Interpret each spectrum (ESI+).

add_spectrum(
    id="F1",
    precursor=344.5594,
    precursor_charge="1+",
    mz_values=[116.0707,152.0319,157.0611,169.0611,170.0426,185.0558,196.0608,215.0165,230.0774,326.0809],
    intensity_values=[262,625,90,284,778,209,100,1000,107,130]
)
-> Small ions: 116.0707 C5H10NO2+. Retention 73 s. Energy setting: 35.

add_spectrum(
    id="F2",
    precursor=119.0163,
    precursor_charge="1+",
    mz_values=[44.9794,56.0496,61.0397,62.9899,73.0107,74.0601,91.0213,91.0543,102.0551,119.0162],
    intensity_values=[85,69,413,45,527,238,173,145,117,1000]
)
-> Composition C4H7O2S+; not identified further. May be an in-source fragment. Retention 84 s. Energy setting: 35.

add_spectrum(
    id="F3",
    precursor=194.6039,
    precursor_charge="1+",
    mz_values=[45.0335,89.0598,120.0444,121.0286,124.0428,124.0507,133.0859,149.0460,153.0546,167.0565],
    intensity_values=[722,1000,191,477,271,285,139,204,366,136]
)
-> Not annotated. Retention 229 s. Energy setting: 35.

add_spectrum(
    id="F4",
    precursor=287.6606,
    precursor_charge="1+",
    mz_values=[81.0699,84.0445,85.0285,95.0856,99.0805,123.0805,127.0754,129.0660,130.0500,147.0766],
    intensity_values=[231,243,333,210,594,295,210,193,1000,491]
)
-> Small ions: 85.0285 C4H5O2+, 84.0445 C4H6NO+, 81.0699 C6H9+. Retention 269 s. Energy setting: 35.

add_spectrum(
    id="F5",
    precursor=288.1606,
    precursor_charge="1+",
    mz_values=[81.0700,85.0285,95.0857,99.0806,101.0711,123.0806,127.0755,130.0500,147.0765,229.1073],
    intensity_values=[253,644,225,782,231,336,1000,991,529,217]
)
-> Ion formula probably C17H22NO3+. Estimated probability 0.59. Retention 270 s. Energy setting: 35.
Peak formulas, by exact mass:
81.0700 C6H9+
85.0285 C4H5O2+
95.0857 C7H11+
99.0806 C6H11O+
123.0806 C8H11O+
127.0755 C7H11O2+
130.0500 C5H8NO3+

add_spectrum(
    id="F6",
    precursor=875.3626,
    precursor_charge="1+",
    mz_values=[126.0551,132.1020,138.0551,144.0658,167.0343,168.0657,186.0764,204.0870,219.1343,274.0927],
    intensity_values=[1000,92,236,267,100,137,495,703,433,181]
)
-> Ion formula probably C34H59N4O22+. Estimated probability 0.68. Retention 270 s. Energy setting: 35.
Peak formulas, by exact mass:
126.0551 C6H8NO2+
132.1020 C6H14NO2+
138.0551 C7H8NO2+
144.0658 C6H10NO3+
167.0343 C8H7O4+
168.0657 C8H10NO3+
186.0764 C8H12NO4+
204.0870 C8H14NO5+
219.1343 C9H19N2O4+
274.0927 C11H16NO7+

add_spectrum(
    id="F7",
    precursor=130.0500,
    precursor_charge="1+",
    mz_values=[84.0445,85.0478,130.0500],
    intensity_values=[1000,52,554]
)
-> Composition C5H8NO3+; not identified further. Class: Carboxylic acids and derivatives. May be an in-source fragment. Estimated probability 1.00. Retention 313 s. Energy setting: 35.
Peak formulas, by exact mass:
84.0445 C4H6NO+ (CH2O2 lost)
130.0500 C5H8NO3+ precursor

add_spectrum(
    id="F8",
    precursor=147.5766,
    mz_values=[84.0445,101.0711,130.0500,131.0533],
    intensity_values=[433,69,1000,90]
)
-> No annotation. Retention 316 s. Energy setting: 35.

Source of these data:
MS platform: Thermo Orbitrap Exploris 480
Preparation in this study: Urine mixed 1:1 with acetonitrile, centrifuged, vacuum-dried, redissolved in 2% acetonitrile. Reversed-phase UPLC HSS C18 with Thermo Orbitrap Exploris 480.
Run type: pooled QC
Sample metadata: sample source: Solvent Mixture; chromatography: Reversed phase; ACQUITY UPLC HSS C18 (100 x 2.1mm,1.8um); material: Urine
Data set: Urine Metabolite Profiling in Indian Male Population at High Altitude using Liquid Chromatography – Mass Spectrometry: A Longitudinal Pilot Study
